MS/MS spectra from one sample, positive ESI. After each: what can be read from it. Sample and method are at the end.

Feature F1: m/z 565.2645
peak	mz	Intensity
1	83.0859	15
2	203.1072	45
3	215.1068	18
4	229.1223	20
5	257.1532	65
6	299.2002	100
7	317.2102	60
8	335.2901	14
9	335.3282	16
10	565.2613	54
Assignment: Formula candidates: C29H41O11+ 0.80. Top candidate: [M+H]+ of C29H40O11. Assuming C29H41O11+: main product ions: 317.2102 C20H29O3+, 299.2002 C20H27O2+, 257.1532 C17H21O2+, 229.1223 C15H17O2+, 215.1068 C14H15O2+, 203.1072 C13H15O2+, 83.0859 C6H11+. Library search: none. It comes off at 6.2 min.

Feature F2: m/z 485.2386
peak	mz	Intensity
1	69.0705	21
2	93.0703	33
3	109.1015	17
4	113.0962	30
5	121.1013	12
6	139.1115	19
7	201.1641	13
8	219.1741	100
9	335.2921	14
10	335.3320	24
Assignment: Ion C24H37O10+, likely [M+H]+ of C24H36O10; structure open. It comes off at 6.3 min.
Annotated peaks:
69.0705: C5H9+
93.0703: C7H9+
109.1015: C8H13+
113.0962: C7H13O+
121.1013: C9H13+
139.1115: C9H15O+
201.1641: C15H21+
219.1741: C15H23O+

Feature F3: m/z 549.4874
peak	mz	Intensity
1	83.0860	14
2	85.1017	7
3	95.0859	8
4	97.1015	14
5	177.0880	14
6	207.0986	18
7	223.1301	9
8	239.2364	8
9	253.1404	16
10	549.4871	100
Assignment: Ion formula C35H65O4+; adduct and structure open. Likely class: Glycerolipids. This scan alone may not settle the call. It comes off at 7.5 min.
Annotated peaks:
83.0860: C6H11+
85.1017: C6H13+
95.0859: C7H11+
97.1015: C7H13+
239.2364: C16H31O+
549.4871: C35H65O4+ precursor

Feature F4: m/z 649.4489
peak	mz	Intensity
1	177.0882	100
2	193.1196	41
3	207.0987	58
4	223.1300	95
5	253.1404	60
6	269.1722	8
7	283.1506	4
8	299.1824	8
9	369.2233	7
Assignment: Best ion formula, uncertain: C32H66NaO11+. This ion alone may not settle the call. It comes off at 7.5 min.
Annotated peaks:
269.1722: C13H26NaO4+
299.1824: C14H28NaO5+

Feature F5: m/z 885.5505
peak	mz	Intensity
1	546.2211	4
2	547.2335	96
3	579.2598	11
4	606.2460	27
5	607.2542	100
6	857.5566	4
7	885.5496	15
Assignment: [M+H]+ of C55H72N4O6; a weak lead is Pheophytin-b, C=Cc1c(C)c2cc3nc(c4c5[nH]c(cc6nc(cc1[nH]2)C(C=O)=C6CC)c(C)c5C(=O)C4C(=O)OC)C(CCC(=O)OCC=C(C)CCCC(C)CCCC(C)CCCC(C)C)C3C or something close to it. Likely class: Tetrapyrroles and derivatives. It comes off at 7.6 min.
Annotated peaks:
547.2335: C33H31N4O4+
579.2598: C34H35N4O5+
606.2460: C35H34N4O6+•
607.2542: C35H35N4O6+
857.5566: C54H73N4O5+ loss of CO
885.5496: C55H73N4O6+ precursor
Chance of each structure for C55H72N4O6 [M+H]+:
Pheophytin-b, C=Cc1c(C)c2cc3nc(c4c5[nH]c(cc6nc(cc1[nH]2)C(C=O)=C6CC)c(C)c5C(=O)C4C(=O)OC)C(CCC(=O)OCC=C(C)CCCC(C)CCCC(C)CCCC(C)C)C3C, p=67%
other, p=33%

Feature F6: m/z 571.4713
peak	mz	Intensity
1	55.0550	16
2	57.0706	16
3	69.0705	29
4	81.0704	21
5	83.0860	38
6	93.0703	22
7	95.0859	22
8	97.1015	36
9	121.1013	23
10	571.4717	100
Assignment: Best ion formula, uncertain: C35H64NaO4+. This ion alone may not settle the call. It comes off at 7.7 min.
Annotated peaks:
55.0550: C4H7+
57.0706: C4H9+
69.0705: C5H9+
81.0704: C6H9+
83.0860: C6H11+
93.0703: C7H9+
95.0859: C7H11+
97.1015: C7H13+
121.1013: C9H13+
571.4717: C35H64NaO4+ precursor

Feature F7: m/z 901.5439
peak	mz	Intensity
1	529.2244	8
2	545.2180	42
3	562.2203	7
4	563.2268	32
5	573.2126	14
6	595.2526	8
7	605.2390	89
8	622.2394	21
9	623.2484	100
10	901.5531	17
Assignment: Best ion formula, uncertain: C55H73N4O7+. It comes off at 7.7 min.
Annotated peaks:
545.2180: C33H29N4O4+
562.2203: C35H32NO6+
563.2268: C33H31N4O5+
573.2126: C34H29N4O5+
595.2526: C34H35N4O6+
605.2390: C35H33N4O6+
623.2484: C35H35N4O7+
901.5531: C55H73N4O7+ precursor
Chance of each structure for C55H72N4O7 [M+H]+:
C=CC1=C(C)C2=NC1=CC1=NC(=C(CC)C1=CO)C=c1[nH]c3c(c1C)C(=O)C(O)(C(=O)OC)C=3C1=NC(=C2)C(C)C1CCC(=O)OCC=C(C)CCCC(C)CCCC(C)CCCC(C)C, p=50%
other, p=50%

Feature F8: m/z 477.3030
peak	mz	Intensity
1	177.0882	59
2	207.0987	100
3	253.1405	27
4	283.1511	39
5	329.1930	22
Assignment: Formula: undetermined. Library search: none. It comes off at 7.8 min.

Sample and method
Organism: Teucrium scorodonia
Acquired on: Orbitrap Fusion
Sample: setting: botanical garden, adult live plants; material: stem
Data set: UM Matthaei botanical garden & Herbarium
Tags: Plant peptides
